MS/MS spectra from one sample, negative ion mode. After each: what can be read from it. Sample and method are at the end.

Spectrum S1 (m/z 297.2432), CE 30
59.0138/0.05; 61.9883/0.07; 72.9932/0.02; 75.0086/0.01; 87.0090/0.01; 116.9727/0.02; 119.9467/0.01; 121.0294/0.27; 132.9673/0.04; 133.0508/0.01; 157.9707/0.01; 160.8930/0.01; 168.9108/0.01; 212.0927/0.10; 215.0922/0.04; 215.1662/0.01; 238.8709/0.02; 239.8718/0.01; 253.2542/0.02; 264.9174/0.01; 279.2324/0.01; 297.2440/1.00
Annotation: Ion formula C18H33O3-; adduct and structure open. The spectrum may be mixed. Observed at 1496 s.

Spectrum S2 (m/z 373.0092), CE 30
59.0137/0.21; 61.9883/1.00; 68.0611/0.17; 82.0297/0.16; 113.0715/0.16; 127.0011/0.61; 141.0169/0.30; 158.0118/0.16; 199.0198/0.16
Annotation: No confident match or formula. The spectrum may be mixed. Observed at 1498 s.

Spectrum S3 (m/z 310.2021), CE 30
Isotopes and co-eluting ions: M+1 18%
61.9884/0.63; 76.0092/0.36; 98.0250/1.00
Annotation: Ion formula probably C17H28NO4-. A better scan would help confirm this. Estimated probability 0.71. Observed at 1496 s.
Annotated peaks: m/z 98.0250 C4H4NO2-

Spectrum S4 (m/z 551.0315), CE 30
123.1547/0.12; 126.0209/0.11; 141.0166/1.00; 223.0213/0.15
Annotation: Reads as salt cluster ion (C14H21O14Na6-). Estimated probability 0.75. Observed at 1494 s.

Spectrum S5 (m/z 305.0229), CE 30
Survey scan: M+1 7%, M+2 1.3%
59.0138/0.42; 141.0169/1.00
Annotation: Reads as salt cluster ion (C8H12O8Na3-). Estimated probability 0.97. Observed at 1494 s.

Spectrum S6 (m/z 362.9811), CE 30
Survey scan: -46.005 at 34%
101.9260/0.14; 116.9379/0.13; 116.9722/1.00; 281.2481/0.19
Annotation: Reads as inorganic or metal-containing ion. Estimated probability 0.65. Observed at 1496 s.

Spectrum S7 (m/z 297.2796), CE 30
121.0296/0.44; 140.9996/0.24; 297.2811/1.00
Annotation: Ion formula probably C19H37O2-. A better scan would help confirm this. The spectrum may be mixed. Observed at 1497 s.

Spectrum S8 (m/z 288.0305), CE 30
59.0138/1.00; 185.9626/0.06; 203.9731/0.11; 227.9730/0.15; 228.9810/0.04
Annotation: Ranked ion formulas (unconfirmed): C11H12Cl2N3O2-, score 0.09. The spectrum may be mixed. Observed at 1494 s.

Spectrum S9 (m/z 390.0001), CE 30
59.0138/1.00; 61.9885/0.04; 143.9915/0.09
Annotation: Reads as salt cluster ion (C8H12NO11Na4-). Estimated probability 0.97. The spectrum may be mixed. Observed at 1495 s.

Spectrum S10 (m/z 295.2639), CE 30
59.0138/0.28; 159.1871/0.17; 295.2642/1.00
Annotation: Ion formula probably C19H35O2-. A better scan would help confirm this. Estimated probability 0.88. The spectrum may be mixed. Observed at 1495 s.
Annotated peaks: m/z 59.0138 C2H3O2- | m/z 295.2642 C19H35O2- (precursor)

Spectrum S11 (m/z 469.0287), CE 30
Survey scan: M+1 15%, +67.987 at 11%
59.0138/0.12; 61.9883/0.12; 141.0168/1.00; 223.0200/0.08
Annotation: Reads as salt cluster ion (C12H18O12Na5-). Estimated probability 0.92. Observed at 1495 s.

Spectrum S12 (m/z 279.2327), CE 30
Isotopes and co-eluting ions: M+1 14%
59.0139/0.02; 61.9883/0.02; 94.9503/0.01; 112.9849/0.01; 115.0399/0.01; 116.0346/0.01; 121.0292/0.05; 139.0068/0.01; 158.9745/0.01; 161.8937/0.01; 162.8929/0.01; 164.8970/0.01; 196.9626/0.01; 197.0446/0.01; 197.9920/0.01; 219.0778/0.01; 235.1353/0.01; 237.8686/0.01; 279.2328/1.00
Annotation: Ion formula C18H31O2-; adduct and structure open. Observed at 1496 s.

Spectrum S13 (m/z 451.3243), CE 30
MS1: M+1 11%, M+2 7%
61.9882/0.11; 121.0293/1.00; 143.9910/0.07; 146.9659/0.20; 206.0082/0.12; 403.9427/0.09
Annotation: Ranked ion formulas (unconfirmed): C27H47O3S-, score 0.13. Observed at 1496 s.

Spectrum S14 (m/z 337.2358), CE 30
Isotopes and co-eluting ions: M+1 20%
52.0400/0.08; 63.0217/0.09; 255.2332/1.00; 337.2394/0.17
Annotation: Ion formula probably C18H34NaO4-. Another ion of the same compound would help confirm this. Estimated probability 0.85. Observed at 1494 s.
Annotated peaks: m/z 255.2332 C16H31O2- (loss of C2H3NaO2) | m/z 337.2394 C18H34NaO4- (precursor)

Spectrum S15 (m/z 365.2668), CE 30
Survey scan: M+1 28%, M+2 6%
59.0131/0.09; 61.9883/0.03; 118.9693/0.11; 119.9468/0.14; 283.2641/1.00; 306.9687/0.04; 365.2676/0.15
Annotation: Ion formula probably C20H38NaO4-. Another ion of the same compound would help confirm this. Estimated probability 0.77. Observed at 1495 s.
Annotated peaks: m/z 59.0131 C2H3O2- | m/z 283.2641 C18H35O2- (loss of C2H3NaO2) | m/z 365.2676 C20H38NaO4- (precursor)

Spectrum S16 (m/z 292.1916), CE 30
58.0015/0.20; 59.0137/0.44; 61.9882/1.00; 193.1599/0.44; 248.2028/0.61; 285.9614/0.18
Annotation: Ion formula probably C17H26NO3-. Another ion of the same compound would help confirm this. Estimated probability 0.71. The spectrum may be mixed. Observed at 1495 s.
Annotated peaks: m/z 59.0137 C2H3O2- | m/z 193.1599 C13H21O- (loss of C4H5NO2) | m/z 248.2028 C16H26NO- (loss of CO2)

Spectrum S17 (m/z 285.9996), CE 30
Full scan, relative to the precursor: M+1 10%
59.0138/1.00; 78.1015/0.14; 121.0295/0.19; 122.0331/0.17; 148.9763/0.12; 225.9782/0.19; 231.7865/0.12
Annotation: Losses from the precursor: C2H4O2 to 225.9782. Ranked ion formulas (unconfirmed): C6H10ClN3O6P-, score 0.12; C7H10Cl2N3O5-, score 0.11. Observed at 1494 s.

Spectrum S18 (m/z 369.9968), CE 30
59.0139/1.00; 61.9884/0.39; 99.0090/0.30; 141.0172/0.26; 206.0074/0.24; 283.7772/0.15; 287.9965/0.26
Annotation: Reads as magnesium adduct ion (MgC16H9NO6Cl-). Estimated probability 0.51. The spectrum may be mixed. Observed at 1494 s.

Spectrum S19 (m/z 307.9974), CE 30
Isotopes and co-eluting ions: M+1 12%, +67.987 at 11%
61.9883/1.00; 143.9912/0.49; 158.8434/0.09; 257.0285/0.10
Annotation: Reads as salt cluster ion (C6H9NO9Na3-). A better scan would help confirm this. Estimated probability 0.95. Observed at 1496 s.

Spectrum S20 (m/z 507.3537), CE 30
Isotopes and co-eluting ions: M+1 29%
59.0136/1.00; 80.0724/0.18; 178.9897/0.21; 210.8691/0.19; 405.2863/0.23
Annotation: Ranked ion formulas (unconfirmed): C26H51O9-, score 0.69. If C26H51O9-: fragment formulas: 405.2863 C21H41O7-, 59.0136 C2H3O2-. Observed at 1495 s.

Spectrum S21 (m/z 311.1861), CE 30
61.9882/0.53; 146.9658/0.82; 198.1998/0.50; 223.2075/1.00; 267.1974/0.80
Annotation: Ion formula probably C17H27O5-. The spectrum may be mixed. Observed at 1497 s.

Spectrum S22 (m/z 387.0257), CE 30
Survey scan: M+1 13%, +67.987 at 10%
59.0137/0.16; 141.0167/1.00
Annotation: Reads as salt cluster ion (C10H15O10Na4-). A better scan would help confirm this. Estimated probability 0.87. Observed at 1494 s.

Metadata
Organism: Caenorhabditis elegans
Instrument: Thermo Orbitrap ID-X Tribrid
Sample: method: negative mode lipidomics, C18; time: day 1 adult; medium: NGM plates with OP50, 51 mM NaCl; material: whole worms (day 1 adults); genotype: osm-8(dr170) mutant; chromatography: Reversed phase; Thermo Accucore Vanquish C18+ UHPLC (100 x 2.1mm, 1.5um)
Study: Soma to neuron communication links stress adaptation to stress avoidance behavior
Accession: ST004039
